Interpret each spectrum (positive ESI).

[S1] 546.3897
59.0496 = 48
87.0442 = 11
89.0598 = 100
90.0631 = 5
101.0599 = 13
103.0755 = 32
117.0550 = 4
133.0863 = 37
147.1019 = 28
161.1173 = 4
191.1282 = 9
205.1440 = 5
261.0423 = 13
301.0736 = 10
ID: Low-mass fragments fit 147.1019 C7H15O3+, 133.0863 C6H13O3+, 103.0755 C5H11O2+, 101.0599 C5H9O2+, 89.0598 C4H9O2+, 87.0442 C4H7O2+, 59.0496 C3H7O+. Possible markers: 133.0863 (polyethylene glycol unit), 89.0598 (polyethylene glycol unit). Formula candidates: C27H58NNaO6P+ 0.25. Observed at 3.3 min.

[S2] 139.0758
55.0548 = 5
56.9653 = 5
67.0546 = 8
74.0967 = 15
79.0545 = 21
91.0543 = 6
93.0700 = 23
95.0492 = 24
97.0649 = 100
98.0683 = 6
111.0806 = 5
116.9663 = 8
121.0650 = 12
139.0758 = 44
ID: Likely formula C8H10O2 ([M+H]+, ion C8H11O2+). Confidence 0.84. Observed at 3.1 min.
Peak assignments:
  139.0758: C8H11O2+ (precursor)
  121.0650: C8H9O+
  111.0806: C7H11O+
  97.0649: C6H9O+
  95.0492: C6H7O+
  93.0700: C7H9+
  91.0543: C7H7+
  79.0545: C6H7+
  67.0546: C5H7+
  55.0548: C4H7+

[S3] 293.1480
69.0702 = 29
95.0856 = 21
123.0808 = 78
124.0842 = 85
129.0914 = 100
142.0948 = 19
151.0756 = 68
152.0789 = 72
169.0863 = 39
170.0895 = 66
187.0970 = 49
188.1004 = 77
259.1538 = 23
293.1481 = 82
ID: Tentatively the lipid FA 8:1 amide of glutamine (C13H22N2O4, [M+Na]+). A better scan would help confirm this. Confidence 0.52. Observed at 3.0 min.
Peak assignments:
  293.1481: C13H22N2NaO4+ (precursor)
  187.0970: C9H15O4+
  169.0863: C9H13O3+
  151.0756: C9H11O2+
  129.0914: C7H13O2+
  123.0808: C8H11O+
  95.0856: C7H11+
  69.0702: C5H9+

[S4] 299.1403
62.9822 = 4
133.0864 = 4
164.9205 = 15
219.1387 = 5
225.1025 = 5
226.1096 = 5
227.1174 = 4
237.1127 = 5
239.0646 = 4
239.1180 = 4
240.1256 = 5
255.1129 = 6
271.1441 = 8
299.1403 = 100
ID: Tentative composition C17H19N2O3+. A better scan would help confirm this. Observed at 2.9 min.

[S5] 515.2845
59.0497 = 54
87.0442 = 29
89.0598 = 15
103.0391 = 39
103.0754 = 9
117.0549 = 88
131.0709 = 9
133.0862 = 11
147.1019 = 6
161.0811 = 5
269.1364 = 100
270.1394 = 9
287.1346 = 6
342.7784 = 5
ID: Low-mass fragments fit 147.1019 C7H15O3+, 133.0862 C6H13O3+, 131.0709 C6H11O3+, 117.0549 C5H9O3+, 103.0754 C5H11O2+, 103.0391 C4H7O3+, 89.0598 C4H9O2+, 87.0442 C4H7O2+, 59.0497 C3H7O+. Observed at 3.3 min.

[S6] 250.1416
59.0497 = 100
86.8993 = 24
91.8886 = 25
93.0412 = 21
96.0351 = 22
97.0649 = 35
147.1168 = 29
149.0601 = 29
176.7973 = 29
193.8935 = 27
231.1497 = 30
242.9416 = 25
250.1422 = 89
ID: Low-mass fragments fit 97.0649 C6H9O+, 59.0497 C3H7O+. Observed at 3.6 min.

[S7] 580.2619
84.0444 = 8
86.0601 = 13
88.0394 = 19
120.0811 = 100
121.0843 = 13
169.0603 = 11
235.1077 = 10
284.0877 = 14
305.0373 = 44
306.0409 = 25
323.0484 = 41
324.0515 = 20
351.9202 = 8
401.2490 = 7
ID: Likely formula C26H37N5O10 ([M+H]+, ion C26H38N5O10+). Likely class: Polypeptides. A better scan would help confirm this. Confidence 0.92. Observed at 2.8 min.
Candidates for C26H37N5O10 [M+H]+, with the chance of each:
  0.06 CC(C)CC(NC(=O)C(Cc1ccccc1)NC(=O)C(CC(=O)O)NC(=O)CNC(=O)C(N)CCC(=O)O)C(=O)O (in silico)
  0.04 CCC(C)C(NC(=O)C(Cc1ccccc1)NC(=O)C(CC(=O)O)NC(=O)CNC(=O)C(N)CCC(=O)O)C(=O)O (in silico)
  0.90 not listed
Peak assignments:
  323.0484: C8H11N4O10+
  305.0373: C8H9N4O9+
  284.0877: C11H14N3O6+
  235.1077: C12H15N2O3+
  169.0603: C7H9N2O3+
  120.0811: C8H10N+
  88.0394: C3H6NO2+
  86.0601: C4H8NO+
  84.0444: C4H6NO+

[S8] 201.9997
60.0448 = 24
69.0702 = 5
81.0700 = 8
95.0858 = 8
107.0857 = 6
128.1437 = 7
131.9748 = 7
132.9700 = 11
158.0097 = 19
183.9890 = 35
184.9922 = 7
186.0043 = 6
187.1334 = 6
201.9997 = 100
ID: Precursor loses H2O to 183.9890, CO2 to 158.0097. Formula candidates: C7H8NO2S2+ 0.19. Observed at 3.4 min.

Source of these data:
Organism: Homo sapiens
Mass spectrometer: Q Exactive
Study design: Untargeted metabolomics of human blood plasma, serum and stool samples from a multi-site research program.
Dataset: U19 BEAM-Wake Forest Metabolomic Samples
